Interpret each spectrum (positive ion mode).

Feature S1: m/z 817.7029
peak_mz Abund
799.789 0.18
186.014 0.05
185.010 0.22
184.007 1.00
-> Ion formula probably C47H96N2O6P+. The selected precursor is its M+2 isotope peak. RT 3854 s.

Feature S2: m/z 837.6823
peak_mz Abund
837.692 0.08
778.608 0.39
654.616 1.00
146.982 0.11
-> Likely the lipid SM 42:1;O2 (C47H95N2O6P, [M+Na]+). Estimated probability 0.83. RT 3857 s.
Peak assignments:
  146.982 C2H5NaO4P+
  778.608 C44H86NNaO6P+ (loss of C3H9N)

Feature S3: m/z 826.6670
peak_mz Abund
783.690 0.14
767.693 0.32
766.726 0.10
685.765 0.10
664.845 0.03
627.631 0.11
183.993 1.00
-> Ion formula probably C48H93NO7P+. Another ion of the same compound would help confirm this. RT 3863 s.

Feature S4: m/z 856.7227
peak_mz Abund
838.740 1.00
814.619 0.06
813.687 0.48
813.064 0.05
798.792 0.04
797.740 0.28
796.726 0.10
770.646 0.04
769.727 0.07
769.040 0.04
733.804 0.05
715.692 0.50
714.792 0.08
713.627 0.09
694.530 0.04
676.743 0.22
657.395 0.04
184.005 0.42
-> Ion formula probably C50H98NO9+. This scan alone may not settle the call. RT 3872 s.

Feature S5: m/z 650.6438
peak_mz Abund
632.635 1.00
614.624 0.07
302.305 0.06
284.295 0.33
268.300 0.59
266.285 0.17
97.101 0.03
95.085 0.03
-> A weak lead: Cer 42:1;O2, C42H83NO3, [M+H]+. Estimated probability 0.66. RT 3873 s.
Peak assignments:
  266.285 C18H36N+
  268.300 C18H38N+
  284.295 C18H38NO+
  302.305 C18H40NO2+
  614.624 C42H80NO+ (loss of 2 H2O)
  632.635 C42H82NO2+ (loss of H2O)

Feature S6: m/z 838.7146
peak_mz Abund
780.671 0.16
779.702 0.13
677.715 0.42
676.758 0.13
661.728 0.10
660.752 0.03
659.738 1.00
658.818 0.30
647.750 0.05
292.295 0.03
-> Ion formula C50H96NO8+; adduct and structure open. This scan alone may not settle the call. RT 3875 s.

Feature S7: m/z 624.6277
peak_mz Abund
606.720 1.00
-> Ion formula C40H82NO3+; adduct and structure open. This scan alone may not settle the call. Much of the strong signal is not assigned to this ion. RT 3877 s.

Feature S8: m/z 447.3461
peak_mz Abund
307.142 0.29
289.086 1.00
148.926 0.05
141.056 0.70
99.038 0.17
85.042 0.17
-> Ion formula probably C28H47O4+. This scan alone may not settle the call. Much of the strong signal is not assigned to this ion. RT 3879 s.

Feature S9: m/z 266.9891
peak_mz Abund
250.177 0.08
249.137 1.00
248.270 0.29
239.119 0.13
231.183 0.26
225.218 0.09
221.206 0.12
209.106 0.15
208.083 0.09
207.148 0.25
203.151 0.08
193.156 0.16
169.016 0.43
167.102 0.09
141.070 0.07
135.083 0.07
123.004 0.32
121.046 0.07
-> Likely inorganic or metal-containing ion. This scan alone may not settle the call. Estimated probability 0.78. RT 3884 s.

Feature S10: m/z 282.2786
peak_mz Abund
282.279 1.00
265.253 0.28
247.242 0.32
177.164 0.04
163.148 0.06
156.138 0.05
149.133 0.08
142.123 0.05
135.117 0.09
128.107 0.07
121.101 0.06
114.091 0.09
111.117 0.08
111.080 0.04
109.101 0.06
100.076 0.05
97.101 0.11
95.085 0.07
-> A weak lead: FA 18:1 amide, C18H35NO, [M+H]+. Estimated probability 0.61. RT 3884 s.
Peak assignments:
  95.085 C7H11+
  97.101 C7H13+
  100.076 C5H10NO+
  109.101 C8H13+
  111.080 C7H11O+
  111.117 C8H15+
  114.091 C6H12NO+
  121.101 C9H13+
  128.107 C7H14NO+
  135.117 C10H15+
  142.123 C8H16NO+
  149.133 C11H17+
  156.138 C9H18NO+
  247.242 C18H31+ (loss of H2O + NH3)
  265.253 C18H33O+ (loss of NH3)
  282.279 C18H36NO+ (precursor)

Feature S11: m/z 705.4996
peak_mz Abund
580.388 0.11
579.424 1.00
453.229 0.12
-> Ion formula probably C45H70O4P+. This scan alone may not settle the call. Much of the strong signal is not assigned to this ion. RT 3891 s.

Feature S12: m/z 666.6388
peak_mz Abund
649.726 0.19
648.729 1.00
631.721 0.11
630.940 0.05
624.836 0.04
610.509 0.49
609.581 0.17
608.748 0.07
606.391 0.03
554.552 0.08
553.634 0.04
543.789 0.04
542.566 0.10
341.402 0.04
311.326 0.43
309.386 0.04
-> Ion formula probably C42H84NO4+. Much of the strong signal is not assigned to this ion. RT 3892 s.

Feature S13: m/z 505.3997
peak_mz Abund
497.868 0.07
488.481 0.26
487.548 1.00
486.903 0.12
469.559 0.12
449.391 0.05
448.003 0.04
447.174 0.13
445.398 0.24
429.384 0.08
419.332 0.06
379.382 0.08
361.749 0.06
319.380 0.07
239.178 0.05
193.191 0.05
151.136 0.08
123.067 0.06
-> Ion formula probably C30H53N2O4+. This scan alone may not settle the call. RT 3900 s.

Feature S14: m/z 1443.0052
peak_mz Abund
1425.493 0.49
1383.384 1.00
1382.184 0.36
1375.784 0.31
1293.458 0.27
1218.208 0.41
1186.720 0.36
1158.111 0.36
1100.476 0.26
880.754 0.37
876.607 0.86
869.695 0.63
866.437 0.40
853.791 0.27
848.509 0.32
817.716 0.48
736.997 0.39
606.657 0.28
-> Ion formula probably C79H146NO17P2+. This scan alone may not settle the call. Much of the strong signal is not assigned to this ion. RT 3905 s.

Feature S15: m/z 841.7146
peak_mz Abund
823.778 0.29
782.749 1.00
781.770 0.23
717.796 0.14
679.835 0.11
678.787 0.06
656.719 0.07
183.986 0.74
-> Ion formula probably C49H98N2O6P+. This scan alone may not settle the call. RT 3908 s.

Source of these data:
Sample origin: Homo sapiens
Instrument: LTQ Orbitrap Velos
Treatment: MERS-CoV expressing RFP infection
Method: lipidomics, positive mode
Time: 0 hours
Material: Calu-3 2B4 cells
Data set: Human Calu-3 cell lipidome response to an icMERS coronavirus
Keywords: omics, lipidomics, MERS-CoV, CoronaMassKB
